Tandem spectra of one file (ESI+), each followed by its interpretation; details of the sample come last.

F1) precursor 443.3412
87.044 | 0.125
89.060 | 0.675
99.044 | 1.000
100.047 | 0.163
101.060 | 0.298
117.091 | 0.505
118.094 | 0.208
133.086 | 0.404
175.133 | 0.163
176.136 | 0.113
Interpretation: [M+NH4]+ of C21H44O8; a weak lead is PPG (7), CC(O)COC(C)COC(C)COC(C)COC(C)COC(C)COC(C)CO or something close to it. What was isolated is the M+1 isotope of that ion. RT 7.2 min.

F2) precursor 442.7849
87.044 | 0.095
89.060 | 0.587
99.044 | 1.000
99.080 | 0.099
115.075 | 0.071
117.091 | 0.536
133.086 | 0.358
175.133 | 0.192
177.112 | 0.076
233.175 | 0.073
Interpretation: Small ions: 133.086 C6H13O3+, 117.091 C6H13O2+, 115.075 C6H11O2+, 99.080 C6H11O+, 99.044 C5H7O2+, 89.060 C4H9O2+, 87.044 C4H7O2+. Formula: undetermined. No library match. RT 7.2 min.

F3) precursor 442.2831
87.044 | 0.081 [C4H7O2+]
89.060 | 0.473 [C4H9O2+]
99.044 | 1.000 [C5H7O2+]
99.080 | 0.088 [C6H11O+]
115.075 | 0.084 [C6H11O2+]
117.091 | 0.519 [C6H13O2+]
133.086 | 0.291 [C6H13O3+]
175.133 | 0.205 [C9H19O3+]
177.112 | 0.061 [C8H17O4+]
233.175 | 0.088 [C12H25O4+]
Interpretation: Best ion formula, uncertain: C20H44NO7S+. Another ion of the same compound would help confirm this. RT 7.3 min.

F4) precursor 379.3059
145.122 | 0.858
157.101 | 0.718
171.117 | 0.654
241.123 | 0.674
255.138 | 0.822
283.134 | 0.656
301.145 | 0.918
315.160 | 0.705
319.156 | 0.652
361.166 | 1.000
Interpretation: Best ion formula, uncertain: C20H43O6+. The call may need more than this one scan. RT 7.3 min.

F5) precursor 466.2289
87.044 | 0.740 [C4H7O2+]
105.055 | 0.131 [C4H9O3+]
155.070 | 1.000 [C8H11O3+]
173.081 | 0.338 [C8H13O4+]
191.092 | 0.194 [C8H15O5+]
241.106 | 0.093 [C12H17O5+]
245.139 | 0.105 [C12H21O5+]
259.118 | 0.381 [C12H19O6+]
277.129 | 0.172 [C12H21O7+ loss of C8H15NO4]
345.155 | 0.089 [C16H25O8+ loss of C4H11NO3]
Interpretation: Likely CC(O)CC(=O)OC(C)CC(=O)OC(C)CC(=O)OC(C)CC(=O)OC(C)CC(=O)O (C20H32O11, [M+NH4]+). Class: Carboxylic acids and derivatives. RT 7.3 min.
Candidates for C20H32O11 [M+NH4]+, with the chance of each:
CC(O)CC(=O)OC(C)CC(=O)OC(C)CC(=O)OC(C)CC(=O)OC(C)CC(=O)O (72%)
something else (28%)

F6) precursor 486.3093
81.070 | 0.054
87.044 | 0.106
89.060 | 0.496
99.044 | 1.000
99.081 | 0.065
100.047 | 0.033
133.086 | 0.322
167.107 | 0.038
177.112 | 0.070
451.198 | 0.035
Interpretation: Small ions: 133.086 C6H13O3+, 99.081 C6H11O+, 99.044 C5H7O2+, 89.060 C4H9O2+, 87.044 C4H7O2+, 81.070 C6H9+. Formula: undetermined. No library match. RT 7.3 min.

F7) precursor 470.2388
99.044 | 0.555 [C5H7O2+]
155.070 | 0.635 [C8H11O3+]
219.077 | 0.922
357.171 | 0.682 [C21H25O5+ loss of C2H11NO4]
375.144 | 0.616 [C20H23O7+ loss of C3H13NO2]
375.181 | 0.616 [C21H27O6+ loss of C2H9NO3]
385.165 | 0.569 [C22H25O6+ loss of CH11NO3]
403.181 | 0.729
417.191 | 0.741 [C23H29O7+ loss of 2 H2O + NH3]
435.208 | 1.000
Interpretation: C23H36NO9+; most likely C23H32O9 as [M+NH4]+. No structure assigned. RT 7.3 min.

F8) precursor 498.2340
89.060 | 1.000 [C4H9O2+]
99.044 | 0.572 [C5H7O2+]
107.086 | 0.542 [C8H11+]
133.086 | 0.583 [C6H13O3+]
145.101 | 0.519 [C11H13+]
385.164 | 0.611 [C22H25O6+ loss of C2H11NO4]
403.176 | 0.541 [C22H27O7+ loss of C2H9NO3]
431.170 | 0.574 [C23H27O8+ loss of CH9NO2]
449.184 | 0.552
463.194 | 0.967
Interpretation: Best ion formula, uncertain: C24H36NO10+. RT 7.3 min.

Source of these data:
Source given for the study: environmental samples
Mass spectrometer: Q Exactive
Study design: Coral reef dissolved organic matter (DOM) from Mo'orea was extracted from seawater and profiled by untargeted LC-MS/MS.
Method: Q Exactive LC-MS/MS, PPL extract
Setting: coral reef, Mo'orea
Material: seawater DOM (PPL extract)
Dataset: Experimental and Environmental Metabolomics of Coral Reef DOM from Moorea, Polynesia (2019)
